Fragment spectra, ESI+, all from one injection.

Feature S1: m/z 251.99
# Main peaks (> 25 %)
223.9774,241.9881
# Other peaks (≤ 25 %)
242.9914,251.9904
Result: Likely inorganic or metal-containing ion. (p = 0.80). Elutes at 631 s.

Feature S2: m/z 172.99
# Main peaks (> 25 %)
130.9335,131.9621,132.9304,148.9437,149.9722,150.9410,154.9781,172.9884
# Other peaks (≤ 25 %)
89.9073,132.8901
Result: Likely inorganic or metal-containing ion. (p = 0.80). Elutes at 614 s.

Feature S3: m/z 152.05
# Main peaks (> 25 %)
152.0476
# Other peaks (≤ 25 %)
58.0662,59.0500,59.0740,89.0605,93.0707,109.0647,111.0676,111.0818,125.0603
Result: Fragments with one fitting formula: 89.0605 C4H9O2+. Often a marker: 89.0605 (polyethylene glycol unit); isomers are possible. Elutes at 634 s.

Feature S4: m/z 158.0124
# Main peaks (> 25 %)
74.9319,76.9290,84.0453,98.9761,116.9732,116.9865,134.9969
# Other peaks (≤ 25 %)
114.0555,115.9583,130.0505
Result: Likely inorganic or metal-containing ion. A better scan would help confirm this. (p = 0.78). Elutes at 637 s.

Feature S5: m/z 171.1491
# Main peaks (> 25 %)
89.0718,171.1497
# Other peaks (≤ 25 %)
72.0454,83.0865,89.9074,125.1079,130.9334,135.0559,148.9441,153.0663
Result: Fragments with one fitting formula: 125.1079 C7H13N2+, 89.0718 C3H9N2O+, 83.0865 C6H11+. Elutes at 638 s.

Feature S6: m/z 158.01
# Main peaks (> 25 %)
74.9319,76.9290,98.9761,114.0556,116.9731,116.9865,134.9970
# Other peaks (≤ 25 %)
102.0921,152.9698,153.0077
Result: Likely inorganic or metal-containing ion. (p = 0.80). Elutes at 614 s.

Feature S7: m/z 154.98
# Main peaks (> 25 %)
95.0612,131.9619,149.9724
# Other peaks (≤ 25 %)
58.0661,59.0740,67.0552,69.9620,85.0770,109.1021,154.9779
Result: Likely inorganic or metal-containing ion. (p = 0.80). Elutes at 633 s.

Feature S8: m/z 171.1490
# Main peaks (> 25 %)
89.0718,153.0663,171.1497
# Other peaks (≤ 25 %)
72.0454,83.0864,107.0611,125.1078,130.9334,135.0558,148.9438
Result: Fragments with one fitting formula: 125.1078 C7H13N2+, 89.0718 C3H9N2O+, 83.0864 C6H11+. Elutes at 617 s.

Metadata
Source: Avena barbata
Mass spectrometer: Q Exactive
Preparation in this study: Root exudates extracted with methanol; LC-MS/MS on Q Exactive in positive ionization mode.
Setting: hydroponic culture
Method: positive mode, MS/MS, Q Exactive
Time: 12 weeks
Material: root exudate
Extract: methanol
Study: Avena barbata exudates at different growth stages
